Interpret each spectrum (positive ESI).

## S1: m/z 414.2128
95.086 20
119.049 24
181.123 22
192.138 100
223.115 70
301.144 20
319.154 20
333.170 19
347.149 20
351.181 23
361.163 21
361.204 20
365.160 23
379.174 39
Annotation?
Ion formula probably C20H32NO8+. (p = 0.56). RT 7.9 min.
Peaks: 95.086 = C7H11+; 119.049 = C8H7O+; 181.123 = C11H17O2+; 192.138 = C12H18NO+; 301.144 = C18H21O4+ (C2H11NO4 lost); 319.154 = C18H23O5+ (C2H9NO3 lost); 333.170 = C19H25O5+ (CH7NO3 lost); 347.149 = C19H23O6+ (CH9NO2 lost); 351.181 = C19H27O6+ (CH5NO2 lost); 365.160 = C19H25O7+ (CH7NO lost)

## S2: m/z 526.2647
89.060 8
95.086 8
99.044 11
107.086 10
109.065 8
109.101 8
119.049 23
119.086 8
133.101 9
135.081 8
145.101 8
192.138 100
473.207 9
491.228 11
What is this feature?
Ion formula probably C26H40NO10+. (p = 0.82). RT 7.9 min.
Peaks: 89.060 = C4H9O2+; 95.086 = C7H11+; 99.044 = C5H7O2+; 107.086 = C8H11+; 109.065 = C7H9O+; 109.101 = C8H13+; 119.049 = C8H7O+; 119.086 = C9H11+; 133.101 = C10H13+; 135.081 = C9H11O+; 145.101 = C11H13+; 192.138 = C12H18NO+; 491.228 = C26H35O9+ (H2O + NH3 lost)

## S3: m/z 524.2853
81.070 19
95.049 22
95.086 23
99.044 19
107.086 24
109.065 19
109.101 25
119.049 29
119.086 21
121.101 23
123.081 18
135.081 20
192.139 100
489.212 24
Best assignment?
Ion formula probably C27H42NO9+. (p = 0.57). RT 8.0 min.
Peaks: 81.070 = C6H9+; 95.049 = C6H7O+; 95.086 = C7H11+; 99.044 = C5H7O2+; 107.086 = C8H11+; 109.065 = C7H9O+; 109.101 = C8H13+; 119.049 = C8H7O+; 119.086 = C9H11+; 121.101 = C9H13+; 123.081 = C8H11O+; 135.081 = C9H11O+; 192.139 = C12H18NO+

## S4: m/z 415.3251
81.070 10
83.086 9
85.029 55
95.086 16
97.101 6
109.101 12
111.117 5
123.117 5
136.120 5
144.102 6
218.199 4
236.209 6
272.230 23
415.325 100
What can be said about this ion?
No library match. Formula: undetermined. Low-mass fragments fit 144.102 C7H14NO2+, 123.117 C9H15+, 111.117 C8H15+, 109.101 C8H13+, 97.101 C7H13+, 95.086 C7H11+, 85.029 C4H5O2+, 83.086 C6H11+, 81.070 C6H9+. RT 8.6 min.

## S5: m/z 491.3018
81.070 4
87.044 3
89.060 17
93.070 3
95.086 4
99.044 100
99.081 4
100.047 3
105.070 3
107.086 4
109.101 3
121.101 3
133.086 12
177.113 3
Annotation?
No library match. Ranked ion formulas (unconfirmed): C28H43O7+ 0.26. Low-mass fragments fit 133.086 C6H13O3+, 99.044 C5H7O2+, 89.060 C4H9O2+. RT 8.7 min.

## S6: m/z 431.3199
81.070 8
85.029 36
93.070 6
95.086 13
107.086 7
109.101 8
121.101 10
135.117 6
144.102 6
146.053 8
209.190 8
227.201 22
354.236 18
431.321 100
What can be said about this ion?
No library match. Formula: undetermined. Low-mass fragments fit 144.102 C7H14NO2+, 135.117 C10H15+, 121.101 C9H13+, 109.101 C8H13+, 107.086 C8H11+, 95.086 C7H11+, 93.070 C7H9+, 85.029 C4H5O2+, 81.070 C6H9+. RT 8.8 min.

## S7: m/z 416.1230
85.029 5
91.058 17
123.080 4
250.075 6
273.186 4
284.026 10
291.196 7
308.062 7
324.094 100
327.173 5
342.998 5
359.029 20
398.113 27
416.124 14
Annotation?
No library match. Formula: undetermined. Losses from the precursor: H2O to 398.113. Low-mass fragments fit 85.029 C4H5O2+. RT 9.0 min.

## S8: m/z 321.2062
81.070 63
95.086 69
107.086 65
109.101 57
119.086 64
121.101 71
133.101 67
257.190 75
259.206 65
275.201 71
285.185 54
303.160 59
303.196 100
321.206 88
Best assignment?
The ion is C19H29O4+. This scan alone may not settle the call. (p = 0.98). RT 9.3 min.
Peaks: 81.070 = C6H9+; 95.086 = C7H11+; 107.086 = C8H11+; 109.101 = C8H13+; 119.086 = C9H11+; 121.101 = C9H13+; 133.101 = C10H13+ (C9H16O4 lost); 257.190 = C18H25O+ (CH2O2 + H2O lost); 259.206 = C18H27O+ (CH2O3 lost); 275.201 = C18H27O2+ (CH2O2 lost); 285.185 = C19H25O2+ (2 H2O lost); 303.196 = C19H27O3+ (H2O lost); 321.206 = C19H29O4+ (precursor)

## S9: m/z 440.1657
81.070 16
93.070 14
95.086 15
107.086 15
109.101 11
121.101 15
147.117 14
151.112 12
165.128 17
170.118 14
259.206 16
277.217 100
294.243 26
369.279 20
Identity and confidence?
Ion formula probably C22H31ClNO4S+. (p = 0.53). RT 9.9 min.
Candidates for C22H30ClNO4S [M+H]+, with the chance of each: Cc1cc(Cl)ccc1S(=O)(=O)NCC1C2CCC(CC2)C1C=CCCCC(=O)O: 12%; not listed: 88%
Peaks: 81.070 = C6H9+; 93.070 = C7H9+; 95.086 = C7H11+; 107.086 = C8H11+; 109.101 = C8H13+; 121.101 = C9H13+; 147.117 = C11H15+; 151.112 = C10H15O+; 165.128 = C11H17O+; 170.118 = C9H16NO2+; 259.206 = C18H27O+ (C4H4ClNO3S lost); 277.217 = C18H29O2+ (C4H2ClNO2S lost)

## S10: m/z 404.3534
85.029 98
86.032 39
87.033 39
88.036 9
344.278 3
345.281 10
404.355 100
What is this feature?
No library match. Formula: undetermined. Losses from the precursor: C3H9N to 345.281. Low-mass fragments fit 85.029 C4H5O2+. RT 10.1 min.

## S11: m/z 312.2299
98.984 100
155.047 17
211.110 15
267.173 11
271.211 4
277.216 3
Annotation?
C14H35NO4P+; most likely C14H31O4P as [M+NH4]+. No structure assigned. Likely class: Organic phosphoric acids and derivatives. (p = 0.72). RT 10.3 min.
Candidates for C14H31O4P [M+NH4]+, with the chance of each: dibutyl hexyl phosphate, CCCCCCOP(=O)(OCCCC)OCCCC: 11%; butyl ethyl octyl phosphate, CCCCCCCCOP(=O)(OCC)OCCCC: 4%; not listed: 85%
Peaks: 98.984 = H4O4P+; 155.047 = C4H12O4P+ (C10H23N lost); 211.110 = C8H20O4P+ (C6H15N lost); 267.173 = C12H28O4P+ (C2H7N lost)

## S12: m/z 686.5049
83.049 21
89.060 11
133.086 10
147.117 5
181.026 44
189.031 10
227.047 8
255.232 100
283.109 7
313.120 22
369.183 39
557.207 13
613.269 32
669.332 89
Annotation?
C34H72NO12+; most likely C34H68O12 as [M+NH4]+. No structure assigned. RT 11.1 min.

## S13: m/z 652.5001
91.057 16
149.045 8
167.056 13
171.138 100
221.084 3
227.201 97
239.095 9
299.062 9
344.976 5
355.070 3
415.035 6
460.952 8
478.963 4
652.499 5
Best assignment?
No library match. Ranked ion formulas (unconfirmed): C34H70NO10+ 0.40. Low-mass fragments fit 171.138 C10H19O2+. RT 11.9 min.

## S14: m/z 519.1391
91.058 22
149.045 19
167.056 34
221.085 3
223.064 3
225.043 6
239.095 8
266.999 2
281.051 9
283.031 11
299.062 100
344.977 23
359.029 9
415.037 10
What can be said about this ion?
Likely siloxane background ion. (p = 0.95). RT 11.9 min.

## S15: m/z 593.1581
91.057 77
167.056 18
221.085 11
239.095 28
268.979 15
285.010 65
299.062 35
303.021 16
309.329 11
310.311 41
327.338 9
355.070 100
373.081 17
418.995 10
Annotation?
Likely siloxane background ion. (p = 0.95). RT 12.9 min.

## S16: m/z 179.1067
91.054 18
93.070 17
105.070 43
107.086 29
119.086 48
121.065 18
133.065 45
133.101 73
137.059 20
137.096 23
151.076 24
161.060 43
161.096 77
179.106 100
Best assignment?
C11H15O2+; most likely C11H14O2 as [M+H]+. No structure assigned. (p = 0.76). RT 14.1 min.
Candidates, with the chance of each: Loliolide, CC1(C)CC(O)CC2(C)OC(=O)C=C12 as [M+H-H2O]+: 19%; 4a,7-dimethyl-6,8a-dihydro-5H-chromen-2-one, CC1=CC2OC(=O)C=CC2(C)CC1 as [M+H]+: 4%; not listed: 77%
Peaks: 91.054 = C7H7+ (C4H8O2 lost); 93.070 = C7H9+ (C4H6O2 lost); 105.070 = C8H9+ (C3H6O2 lost); 107.086 = C8H11+ (C3H4O2 lost); 119.086 = C9H11+ (C2H4O2 lost); 121.065 = C8H9O+ (C3H6O lost); 133.065 = C9H9O+ (C2H6O lost); 133.101 = C10H13+ (CH2O2 lost); 137.059 = C8H9O2+ (C3H6 lost); 137.096 = C9H13O+ (C2H2O lost); 151.076 = C9H11O2+ (C2H4 lost); 161.096 = C11H13O+ (H2O lost); 179.106 = C11H15O2+ (precursor)

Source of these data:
Source given for the study: environmental samples
MS platform: Q Exactive
Study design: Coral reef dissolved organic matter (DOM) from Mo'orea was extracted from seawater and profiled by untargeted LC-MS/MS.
Setting: coral reef, Mo'orea
Method: Q Exactive LC-MS/MS, PPL extract
Material: seawater DOM (PPL extract)
Project: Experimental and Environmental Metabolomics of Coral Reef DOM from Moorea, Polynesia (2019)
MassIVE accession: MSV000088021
